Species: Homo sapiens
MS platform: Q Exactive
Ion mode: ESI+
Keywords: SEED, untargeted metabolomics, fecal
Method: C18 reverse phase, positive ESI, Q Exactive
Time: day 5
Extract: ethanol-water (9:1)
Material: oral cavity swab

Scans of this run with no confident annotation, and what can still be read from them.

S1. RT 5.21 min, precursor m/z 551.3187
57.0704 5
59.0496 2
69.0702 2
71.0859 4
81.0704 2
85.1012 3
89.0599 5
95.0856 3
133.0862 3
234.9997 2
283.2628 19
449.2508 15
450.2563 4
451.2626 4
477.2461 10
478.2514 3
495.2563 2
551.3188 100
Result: Likely formula C28H48O9 ([M+Na]+, ion C28H48NaO9+).
Peak assignments: 551.3188 = C28H48NaO9+ (precursor); 495.2563 = C24H40NaO9+; 477.2461 = C24H38NaO8+; 449.2508 = C23H38NaO7+; 283.2628 = C18H35O2+; 133.0862 = C6H13O3+; 95.0856 = C7H11+; 89.0599 = C4H9O2+; 85.1012 = C6H13+; 81.0704 = C6H9+; 71.0859 = C5H11+; 69.0702 = C5H9+; 59.0496 = C3H7O+; 57.0704 = C4H9+

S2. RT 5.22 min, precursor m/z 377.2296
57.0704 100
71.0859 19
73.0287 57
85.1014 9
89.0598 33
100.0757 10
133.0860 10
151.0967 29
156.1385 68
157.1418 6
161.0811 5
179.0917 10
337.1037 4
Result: Fragments with one fitting formula: 89.0598 C4H9O2+, 85.1014 C6H13+, 73.0287 C3H5O2+, 71.0859 C5H11+, 57.0704 C4H9+. Often a marker: 89.0598 (polyethylene glycol unit); isomers are possible. Ranked ion formulas (unconfirmed): C17H33N2O7+, score 0.08. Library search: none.

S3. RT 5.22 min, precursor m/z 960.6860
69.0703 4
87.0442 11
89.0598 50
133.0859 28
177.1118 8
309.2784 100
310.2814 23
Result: Fragments with one fitting formula: 89.0598 C4H9O2+, 87.0442 C4H7O2+. Often a marker: 89.0598 (polyethylene glycol unit); isomers are possible. No formula scored well. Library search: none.

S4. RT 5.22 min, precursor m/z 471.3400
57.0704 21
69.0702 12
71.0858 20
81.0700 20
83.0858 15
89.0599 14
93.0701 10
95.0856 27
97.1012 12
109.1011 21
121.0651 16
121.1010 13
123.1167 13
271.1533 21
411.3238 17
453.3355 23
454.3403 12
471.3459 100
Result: Fragments with one fitting formula: 123.1167 C9H15+, 121.1010 C9H13+, 121.0651 C8H9O+, 109.1011 C8H13+, 97.1012 C7H13+, 95.0856 C7H11+, 93.0701 C7H9+, 89.0599 C4H9O2+, 83.0858 C6H11+, 81.0700 C6H9+, 71.0858 C5H11+, 69.0702 C5H9+, 57.0704 C4H9+. Often a marker: 89.0599 (polyethylene glycol unit); isomers are possible. No formula scored well. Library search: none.

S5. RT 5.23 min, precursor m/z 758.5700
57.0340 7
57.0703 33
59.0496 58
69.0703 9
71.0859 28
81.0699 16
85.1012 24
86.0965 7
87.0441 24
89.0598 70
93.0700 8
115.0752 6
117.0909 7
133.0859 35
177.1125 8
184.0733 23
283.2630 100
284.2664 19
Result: Likely formula C42H80NO8P ([M+H]+, ion C42H81NO8P+). Class: Glycerophospholipids. A better scan would help confirm this.
Peak assignments: 283.2630 = C18H35O2+; 184.0733 = C5H15NO4P+; 117.0909 = C6H13O2+; 115.0752 = C6H11O2+; 93.0700 = C7H9+; 87.0441 = C4H7O2+; 86.0965 = C5H12N+; 85.1012 = C6H13+; 81.0699 = C6H9+; 71.0859 = C5H11+; 69.0703 = C5H9+; 59.0496 = C3H7O+; 57.0703 = C4H9+; 57.0340 = C3H5O+

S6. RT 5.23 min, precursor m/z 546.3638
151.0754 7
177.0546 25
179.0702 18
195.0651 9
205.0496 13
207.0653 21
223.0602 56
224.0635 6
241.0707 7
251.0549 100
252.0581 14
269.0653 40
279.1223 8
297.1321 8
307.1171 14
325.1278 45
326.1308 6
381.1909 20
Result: Likely formula C28H48O9 ([M+NH4]+, ion C28H52NO9+).
Peak assignments: 297.1321 = C15H21O6+; 279.1223 = C15H19O5+; 269.0653 = C12H13O7+; 251.0549 = C12H11O6+; 241.0707 = C11H13O6+; 223.0602 = C11H11O5+; 207.0653 = C11H11O4+; 205.0496 = C11H9O4+; 195.0651 = C10H11O4+; 179.0702 = C10H11O3+; 177.0546 = C10H9O3+; 151.0754 = C9H11O2+

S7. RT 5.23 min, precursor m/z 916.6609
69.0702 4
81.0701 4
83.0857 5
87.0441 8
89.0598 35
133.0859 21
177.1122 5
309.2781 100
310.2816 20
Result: [M+NH4]+ of C46H90O16; probably CCCCCCCCC=CCCCCCCCC(=O)OCCOCCOCCOCCOCCOCCOCCOCCOCCOCCOCCOCCOCCOCCO or a near isomer.
Chance of each structure for C46H90O16 [M+NH4]+: 0.74 CCCCCCCCC=CCCCCCCCC(=O)OCCOCCOCCOCCOCCOCCOCCOCCOCCOCCOCCOCCOCCOCCO; 0.26 other
Peak assignments: 309.2781 = C20H37O2+; 177.1122 = C8H17O4+; 133.0859 = C6H13O3+; 89.0598 = C4H9O2+; 87.0441 = C4H7O2+; 83.0857 = C6H11+; 81.0701 = C6H9+; 69.0702 = C5H9+

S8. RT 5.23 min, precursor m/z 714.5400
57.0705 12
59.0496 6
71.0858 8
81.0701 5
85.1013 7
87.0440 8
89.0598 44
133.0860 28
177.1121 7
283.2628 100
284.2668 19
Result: Likely formula C36H72O12 ([M+NH4]+, ion C36H76NO12+). A better scan would help confirm this.
Chance of each structure for C36H72O12 [M+NH4]+: 0.49 CCCCCCCCCCCCCCCC(=O)OCCOCCOCCOCCOCCOCCOCCOCCOCCOCCO; 0.51 other
Peak assignments: 283.2628 = C18H35O2+; 177.1121 = C8H17O4+; 133.0860 = C6H13O3+; 89.0598 = C4H9O2+; 87.0440 = C4H7O2+; 85.1013 = C6H13+; 81.0701 = C6H9+; 71.0858 = C5H11+; 59.0496 = C3H7O+; 57.0705 = C4H9+

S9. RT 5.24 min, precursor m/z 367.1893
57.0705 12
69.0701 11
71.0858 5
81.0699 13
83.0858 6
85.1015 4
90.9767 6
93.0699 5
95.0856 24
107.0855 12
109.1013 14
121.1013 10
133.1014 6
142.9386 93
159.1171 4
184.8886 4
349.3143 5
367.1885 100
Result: Fragments with one fitting formula: 133.1014 C10H13+, 121.1013 C9H13+, 109.1013 C8H13+, 107.0855 C8H11+, 95.0856 C7H11+, 83.0858 C6H11+, 81.0699 C6H9+, 71.0858 C5H11+, 69.0701 C5H9+, 57.0705 C4H9+. No formula scored well. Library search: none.

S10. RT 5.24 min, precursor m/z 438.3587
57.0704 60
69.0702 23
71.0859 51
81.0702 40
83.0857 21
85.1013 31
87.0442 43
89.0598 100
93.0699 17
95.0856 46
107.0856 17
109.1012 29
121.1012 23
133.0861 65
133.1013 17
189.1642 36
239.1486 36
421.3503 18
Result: Likely formula C26H44O4 ([M+NH4]+, ion C26H48NO4+). A better scan would help confirm this.
Peak assignments: 189.1642 = C14H21+; 133.1013 = C10H13+; 121.1012 = C9H13+; 109.1012 = C8H13+; 107.0856 = C8H11+; 95.0856 = C7H11+; 93.0699 = C7H9+; 87.0442 = C4H7O2+; 85.1013 = C6H13+; 83.0857 = C6H11+; 81.0702 = C6H9+; 71.0859 = C5H11+; 69.0702 = C5H9+; 57.0704 = C4H9+

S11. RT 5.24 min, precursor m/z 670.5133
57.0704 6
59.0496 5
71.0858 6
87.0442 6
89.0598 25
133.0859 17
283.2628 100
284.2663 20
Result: Tentatively CCCCCCCCCCCCCCCC(=O)OCCOCCOCCOCCOCCOCCOCCOCCOCCO or a related isomer (C34H68O11, [M+NH4]+). Class: Fatty Acyls.
Chance of each structure for C34H68O11 [M+NH4]+: 0.68 CCCCCCCCCCCCCCCC(=O)OCCOCCOCCOCCOCCOCCOCCOCCOCCO; 0.32 other
Peak assignments: 283.2628 = C18H35O2+; 133.0859 = C6H13O3+; 89.0598 = C4H9O2+; 87.0442 = C4H7O2+; 71.0858 = C5H11+; 59.0496 = C3H7O+; 57.0704 = C4H9+

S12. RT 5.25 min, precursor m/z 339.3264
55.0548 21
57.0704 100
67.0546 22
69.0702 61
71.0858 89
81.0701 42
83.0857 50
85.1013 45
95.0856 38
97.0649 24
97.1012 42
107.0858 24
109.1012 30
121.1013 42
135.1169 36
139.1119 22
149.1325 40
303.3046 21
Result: Tentatively 8-hydroxydocosanoic acid, CCCCCCCCCCCCCCC(O)CCCCCCC(=O)O or a related isomer (C22H44O3, [M+H-H2O]+). Class: Fatty Acyls.
Peak assignments: 303.3046 = C22H39+; 149.1325 = C11H17+; 139.1119 = C9H15O+; 135.1169 = C10H15+; 121.1013 = C9H13+; 109.1012 = C8H13+; 107.0858 = C8H11+; 97.1012 = C7H13+; 97.0649 = C6H9O+; 95.0856 = C7H11+; 85.1013 = C6H13+; 83.0857 = C6H11+; 81.0701 = C6H9+; 71.0858 = C5H11+; 69.0702 = C5H9+; 67.0546 = C5H7+; 57.0704 = C4H9+; 55.0548 = C4H7+

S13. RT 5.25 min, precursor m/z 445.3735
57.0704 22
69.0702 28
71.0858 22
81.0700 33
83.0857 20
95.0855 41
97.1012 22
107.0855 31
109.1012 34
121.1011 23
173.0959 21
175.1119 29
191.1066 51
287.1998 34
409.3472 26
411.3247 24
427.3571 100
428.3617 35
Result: Fragments with one fitting formula: 121.1011 C9H13+, 109.1012 C8H13+, 107.0855 C8H11+, 97.1012 C7H13+, 95.0855 C7H11+, 83.0857 C6H11+, 81.0700 C6H9+, 71.0858 C5H11+, 69.0702 C5H9+, 57.0704 C4H9+. No formula scored well. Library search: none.

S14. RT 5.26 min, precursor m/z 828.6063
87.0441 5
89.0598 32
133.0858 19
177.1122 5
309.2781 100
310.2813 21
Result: Tentatively CCCCCCCCC=CCCCCCCCC(=O)OCCOCCOCCOCCOCCOCCOCCOCCOCCOCCOCCOCCO or a related isomer (C42H82O14, [M+NH4]+).
Chance of each structure for C42H82O14 [M+NH4]+: 0.69 CCCCCCCCC=CCCCCCCCC(=O)OCCOCCOCCOCCOCCOCCOCCOCCOCCOCCOCCOCCO; 0.31 other
Peak assignments: 309.2781 = C20H37O2+; 177.1122 = C8H17O4+; 133.0858 = C6H13O3+; 89.0598 = C4H9O2+; 87.0441 = C4H7O2+

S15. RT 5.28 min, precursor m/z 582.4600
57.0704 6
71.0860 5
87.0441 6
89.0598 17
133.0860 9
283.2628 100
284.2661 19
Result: [M+NH4]+ of C30H60O9; probably CCCCCCCCCCCCCCCC(=O)OCCOCCOCCOCCOCCOCCOCCO or a near isomer.
Chance of each structure for C30H60O9 [M+NH4]+: 0.71 CCCCCCCCCCCCCCCC(=O)OCCOCCOCCOCCOCCOCCOCCO; 0.29 other
Peak assignments: 283.2628 = C18H35O2+; 133.0860 = C6H13O3+; 89.0598 = C4H9O2+; 87.0441 = C4H7O2+; 71.0860 = C5H11+; 57.0704 = C4H9+
